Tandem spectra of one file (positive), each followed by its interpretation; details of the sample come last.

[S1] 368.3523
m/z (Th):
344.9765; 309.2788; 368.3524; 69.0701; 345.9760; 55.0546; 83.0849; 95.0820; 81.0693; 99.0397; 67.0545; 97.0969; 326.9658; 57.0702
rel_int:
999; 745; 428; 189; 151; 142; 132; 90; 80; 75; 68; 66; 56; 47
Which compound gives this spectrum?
Tentative composition C23H46NO2+. Retention time: 21.1 min.

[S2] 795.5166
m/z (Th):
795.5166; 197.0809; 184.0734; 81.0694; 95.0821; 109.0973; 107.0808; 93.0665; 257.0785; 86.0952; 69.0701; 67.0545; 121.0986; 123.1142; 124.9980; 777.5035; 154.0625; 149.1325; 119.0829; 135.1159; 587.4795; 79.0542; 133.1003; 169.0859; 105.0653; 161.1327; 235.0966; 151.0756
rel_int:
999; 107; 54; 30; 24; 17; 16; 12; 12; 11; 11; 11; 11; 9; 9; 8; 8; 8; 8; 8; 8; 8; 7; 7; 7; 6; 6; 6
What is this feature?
Small ions: 135.1159 C10H15+, 133.1003 C10H13+, 107.0808 C3H11N2O2+, 105.0653 C3H9N2O2+, 81.0694 C6H9+, 79.0542 C6H7+, 69.0701 C5H9+. Retention time: 21.1 min.

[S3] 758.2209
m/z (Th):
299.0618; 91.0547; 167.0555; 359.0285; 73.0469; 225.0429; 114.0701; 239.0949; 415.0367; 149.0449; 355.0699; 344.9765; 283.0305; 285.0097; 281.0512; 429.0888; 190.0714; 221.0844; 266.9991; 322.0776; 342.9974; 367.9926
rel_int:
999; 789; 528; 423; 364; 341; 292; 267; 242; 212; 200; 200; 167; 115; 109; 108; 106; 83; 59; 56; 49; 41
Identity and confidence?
Small ions: 167.0555 C6H7N4O2+, 149.0449 C6H5N4O+. Retention time: 21.2 min.

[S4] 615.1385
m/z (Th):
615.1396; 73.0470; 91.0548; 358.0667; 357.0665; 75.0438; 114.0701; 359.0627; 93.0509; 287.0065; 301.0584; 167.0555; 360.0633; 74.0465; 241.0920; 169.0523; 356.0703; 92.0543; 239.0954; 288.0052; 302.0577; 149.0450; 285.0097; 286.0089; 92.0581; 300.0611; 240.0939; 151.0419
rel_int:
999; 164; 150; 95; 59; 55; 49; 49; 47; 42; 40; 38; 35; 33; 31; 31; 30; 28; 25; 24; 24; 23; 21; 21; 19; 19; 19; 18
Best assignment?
Small ions: 167.0555 C6H7N4O2+, 149.0450 C6H5N4O+, 75.0438 C3H7O2+. Retention time: 21.2 min.

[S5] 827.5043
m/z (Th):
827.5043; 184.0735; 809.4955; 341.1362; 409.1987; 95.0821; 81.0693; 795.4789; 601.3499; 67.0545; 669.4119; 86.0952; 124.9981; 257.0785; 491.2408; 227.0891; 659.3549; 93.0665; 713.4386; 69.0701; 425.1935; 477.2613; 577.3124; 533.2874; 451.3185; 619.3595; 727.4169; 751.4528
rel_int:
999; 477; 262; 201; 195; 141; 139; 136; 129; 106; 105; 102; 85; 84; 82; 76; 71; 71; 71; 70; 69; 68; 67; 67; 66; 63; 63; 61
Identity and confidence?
Small ions: 81.0693 C6H9+, 69.0701 C5H9+, 67.0545 C5H7+. Retention time: 21.2 min.

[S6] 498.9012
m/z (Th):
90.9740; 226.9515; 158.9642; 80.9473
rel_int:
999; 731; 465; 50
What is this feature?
Probably not a sample metabolite as such: salt cluster ion, C7H3O10F6Na6+. Retention time: 21.2 min.

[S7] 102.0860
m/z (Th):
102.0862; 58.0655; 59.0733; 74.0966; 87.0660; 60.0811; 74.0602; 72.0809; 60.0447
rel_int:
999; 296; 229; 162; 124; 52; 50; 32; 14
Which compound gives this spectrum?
Not annotated. Retention time: 21.3 min.

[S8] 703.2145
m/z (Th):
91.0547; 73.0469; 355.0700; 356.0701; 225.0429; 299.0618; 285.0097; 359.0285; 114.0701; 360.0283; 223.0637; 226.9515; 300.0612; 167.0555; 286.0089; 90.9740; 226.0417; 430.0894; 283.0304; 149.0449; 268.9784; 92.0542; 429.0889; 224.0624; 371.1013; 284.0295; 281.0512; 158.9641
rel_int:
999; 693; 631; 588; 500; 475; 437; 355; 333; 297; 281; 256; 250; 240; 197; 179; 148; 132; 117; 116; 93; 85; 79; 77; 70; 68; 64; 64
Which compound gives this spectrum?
Reads as siloxane background ion. Retention time: 21.3 min.

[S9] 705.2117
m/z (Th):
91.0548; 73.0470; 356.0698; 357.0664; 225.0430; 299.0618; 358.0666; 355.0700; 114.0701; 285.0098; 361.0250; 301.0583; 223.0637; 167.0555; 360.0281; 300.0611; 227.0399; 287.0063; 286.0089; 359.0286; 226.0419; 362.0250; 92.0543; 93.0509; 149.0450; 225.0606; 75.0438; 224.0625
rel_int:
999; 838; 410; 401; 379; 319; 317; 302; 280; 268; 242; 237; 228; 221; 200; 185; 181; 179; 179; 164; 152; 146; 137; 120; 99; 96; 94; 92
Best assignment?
Small ions: 167.0555 C6H7N4O2+, 149.0450 C6H5N4O+, 75.0438 C3H7O2+. Retention time: 21.3 min.

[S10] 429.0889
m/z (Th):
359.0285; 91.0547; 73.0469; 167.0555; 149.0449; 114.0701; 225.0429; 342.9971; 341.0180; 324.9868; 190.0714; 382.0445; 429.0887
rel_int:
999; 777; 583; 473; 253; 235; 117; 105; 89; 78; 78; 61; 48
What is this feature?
Reads as siloxane background ion. Retention time: 21.3 min.

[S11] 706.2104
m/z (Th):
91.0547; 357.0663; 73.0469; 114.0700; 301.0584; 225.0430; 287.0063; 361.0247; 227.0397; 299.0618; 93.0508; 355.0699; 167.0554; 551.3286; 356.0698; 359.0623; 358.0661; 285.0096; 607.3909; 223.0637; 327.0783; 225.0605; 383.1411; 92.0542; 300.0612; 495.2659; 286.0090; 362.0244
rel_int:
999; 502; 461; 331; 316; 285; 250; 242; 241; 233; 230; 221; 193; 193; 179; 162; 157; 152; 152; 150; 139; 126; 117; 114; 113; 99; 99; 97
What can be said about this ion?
Small ions: 167.0554 C6H7N4O2+. Retention time: 21.3 min.

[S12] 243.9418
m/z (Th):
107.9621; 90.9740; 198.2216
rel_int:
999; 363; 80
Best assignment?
Reads as inorganic or metal-containing ion. Retention time: 21.3 min.

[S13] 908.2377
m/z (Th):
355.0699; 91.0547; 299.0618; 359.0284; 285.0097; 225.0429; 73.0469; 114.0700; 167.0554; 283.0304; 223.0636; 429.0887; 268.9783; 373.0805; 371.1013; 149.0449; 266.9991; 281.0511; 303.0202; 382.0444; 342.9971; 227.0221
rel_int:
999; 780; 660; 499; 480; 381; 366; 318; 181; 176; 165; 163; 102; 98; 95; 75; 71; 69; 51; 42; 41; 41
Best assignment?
Reads as siloxane background ion. Retention time: 21.3 min.

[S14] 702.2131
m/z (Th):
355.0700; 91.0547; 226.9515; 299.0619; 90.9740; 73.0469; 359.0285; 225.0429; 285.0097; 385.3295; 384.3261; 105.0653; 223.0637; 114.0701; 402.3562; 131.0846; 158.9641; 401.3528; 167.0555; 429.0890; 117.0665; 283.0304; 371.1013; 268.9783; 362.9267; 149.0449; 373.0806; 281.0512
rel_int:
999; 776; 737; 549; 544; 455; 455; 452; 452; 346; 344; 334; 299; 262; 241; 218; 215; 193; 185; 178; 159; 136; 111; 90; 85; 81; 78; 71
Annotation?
Reads as siloxane background ion. Retention time: 21.4 min.

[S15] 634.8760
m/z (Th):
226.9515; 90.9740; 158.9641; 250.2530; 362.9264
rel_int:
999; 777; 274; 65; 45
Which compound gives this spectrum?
Reads as inorganic or metal-containing ion. Retention time: 21.4 min.

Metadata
Source: Caenorhabditis elegans
Mass spectrometer: Q Exactive HF
Run details: method: positive ion mode; genotype: cest-33 mutant; material: spent medium (exo-metabolome)
Data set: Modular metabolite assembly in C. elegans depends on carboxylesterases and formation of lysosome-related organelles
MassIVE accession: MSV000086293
